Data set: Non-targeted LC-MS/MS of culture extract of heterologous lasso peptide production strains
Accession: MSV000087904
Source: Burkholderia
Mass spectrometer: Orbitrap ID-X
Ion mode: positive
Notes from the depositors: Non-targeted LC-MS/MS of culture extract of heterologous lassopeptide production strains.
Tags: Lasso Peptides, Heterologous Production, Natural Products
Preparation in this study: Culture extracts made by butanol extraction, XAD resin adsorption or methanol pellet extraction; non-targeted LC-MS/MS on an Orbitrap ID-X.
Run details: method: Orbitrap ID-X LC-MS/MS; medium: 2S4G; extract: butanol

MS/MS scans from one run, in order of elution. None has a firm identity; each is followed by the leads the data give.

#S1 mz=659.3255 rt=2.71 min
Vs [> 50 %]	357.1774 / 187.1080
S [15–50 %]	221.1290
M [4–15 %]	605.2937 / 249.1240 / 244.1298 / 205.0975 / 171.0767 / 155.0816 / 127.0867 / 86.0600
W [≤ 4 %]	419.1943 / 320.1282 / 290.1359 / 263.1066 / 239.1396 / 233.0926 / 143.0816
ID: Fragments with one fitting formula: 171.0767 C7H11N2O3+, 127.0867 C6H11N2O+, 86.0600 C4H8NO+. No confident formula. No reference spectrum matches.

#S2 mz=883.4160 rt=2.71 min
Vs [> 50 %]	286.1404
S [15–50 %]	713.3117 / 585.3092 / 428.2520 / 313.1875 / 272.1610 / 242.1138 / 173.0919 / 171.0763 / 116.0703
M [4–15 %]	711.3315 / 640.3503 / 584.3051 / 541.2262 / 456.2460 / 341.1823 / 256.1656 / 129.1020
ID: Best ion formula, uncertain: C49H55N8O8+.
Fragment ions: m/z 116.0703 C5H10NO2+; m/z 129.1020 C6H13N2O+; m/z 171.0763 C7H11N2O3+; m/z 173.0919 C7H13N2O3+; m/z 242.1138 C10H16N3O4+; m/z 256.1656 C12H22N3O3+; m/z 456.2460 C20H34N5O7+; m/z 584.3051 C42H38N3+; m/z 640.3503 C37H46N5O5+
Possible structures for C49H54N8O8 [M+H]+ (probability): Velpatasvir, COCC1CC(c2ncc(-c3ccc4c(c3)COc3cc5c(ccc6nc(C7CCC(C)N7C(=O)C(NC(=O)OC)C(C)C)[nH]c65)cc3-4)[nH]2)N(C(=O)C(NC(=O)OC)c2ccccc2)C1 0.26; none of these 0.74

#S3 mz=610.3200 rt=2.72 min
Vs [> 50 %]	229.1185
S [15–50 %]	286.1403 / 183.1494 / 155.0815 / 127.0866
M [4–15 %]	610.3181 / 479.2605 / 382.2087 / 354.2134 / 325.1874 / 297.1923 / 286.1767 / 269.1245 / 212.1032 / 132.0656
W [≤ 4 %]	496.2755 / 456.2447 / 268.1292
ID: C27H44N7O9+; most likely C27H43N7O9 as [M+H]+. No structure assigned. Class: Polypeptides.
Fragment ions: m/z 127.0866 C6H11N2O+; m/z 132.0656 C5H10NO3+; m/z 155.0815 C7H11N2O2+; m/z 183.1494 C10H19N2O+; m/z 212.1032 C9H14N3O3+; m/z 229.1185 C10H17N2O4+; m/z 269.1245 C11H17N4O4+; m/z 297.1923 C14H25N4O3+; m/z 325.1874 C15H25N4O4+; m/z 479.2605 C22H35N6O6+; m/z 610.3181 C27H44N7O9+ precursor

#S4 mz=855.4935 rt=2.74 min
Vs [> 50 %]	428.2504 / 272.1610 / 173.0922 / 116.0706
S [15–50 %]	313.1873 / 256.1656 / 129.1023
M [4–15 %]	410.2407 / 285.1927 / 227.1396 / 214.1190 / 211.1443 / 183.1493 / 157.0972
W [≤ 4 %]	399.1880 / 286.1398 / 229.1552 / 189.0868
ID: C38H67N10O12+; most likely C19H33N5O6 as [2M+H]+. No structure assigned. Another ion of the same compound would help confirm this.
Fragment ions: m/z 116.0706 C5H10NO2+; m/z 129.1023 C6H13N2O+; m/z 157.0972 C7H13N2O2+; m/z 173.0922 C7H13N2O3+; m/z 183.1493 C10H19N2O+; m/z 211.1443 C11H19N2O2+; m/z 214.1190 C9H16N3O3+; m/z 227.1396 C11H19N2O3+; m/z 256.1656 C12H22N3O3+; m/z 285.1927 C13H25N4O3+

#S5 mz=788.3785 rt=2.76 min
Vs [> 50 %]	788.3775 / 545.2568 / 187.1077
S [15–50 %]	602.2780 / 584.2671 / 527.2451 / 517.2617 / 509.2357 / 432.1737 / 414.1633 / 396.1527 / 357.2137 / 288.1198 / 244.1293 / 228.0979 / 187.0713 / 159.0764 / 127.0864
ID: Fragments with one fitting formula: 159.0764 C6H11N2O3+, 127.0864 C6H11N2O+. No confident formula. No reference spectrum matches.

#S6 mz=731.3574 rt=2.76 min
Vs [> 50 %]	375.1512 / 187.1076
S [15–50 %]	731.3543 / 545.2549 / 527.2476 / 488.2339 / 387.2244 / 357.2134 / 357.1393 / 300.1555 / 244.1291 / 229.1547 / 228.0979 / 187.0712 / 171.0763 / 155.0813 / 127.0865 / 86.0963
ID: Fragments with one fitting formula: 171.0763 C7H11N2O3+, 155.0813 C7H11N2O2+, 127.0865 C6H11N2O+, 86.0963 C5H12N+. Formula candidates: C29H55N4O17+ 0.27. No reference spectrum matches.

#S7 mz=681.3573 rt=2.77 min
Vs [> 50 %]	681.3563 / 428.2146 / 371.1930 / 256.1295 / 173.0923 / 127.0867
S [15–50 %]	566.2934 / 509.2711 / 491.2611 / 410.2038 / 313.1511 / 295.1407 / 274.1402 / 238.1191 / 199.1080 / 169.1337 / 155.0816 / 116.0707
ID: Fragments with one fitting formula: 173.0923 C7H13N2O3+, 169.1337 C9H17N2O+, 155.0816 C7H11N2O2+, 127.0867 C6H11N2O+, 116.0707 C5H10NO2+. No confident formula. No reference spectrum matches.

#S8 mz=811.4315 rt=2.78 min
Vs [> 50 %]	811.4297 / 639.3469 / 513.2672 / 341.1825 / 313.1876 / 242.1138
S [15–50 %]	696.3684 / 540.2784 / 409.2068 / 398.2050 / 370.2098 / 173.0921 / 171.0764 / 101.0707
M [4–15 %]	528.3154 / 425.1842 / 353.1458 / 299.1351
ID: Fragments with one fitting formula: 173.0921 C7H13N2O3+, 171.0764 C7H11N2O3+, 101.0707 C4H9N2O+. No confident formula. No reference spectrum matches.
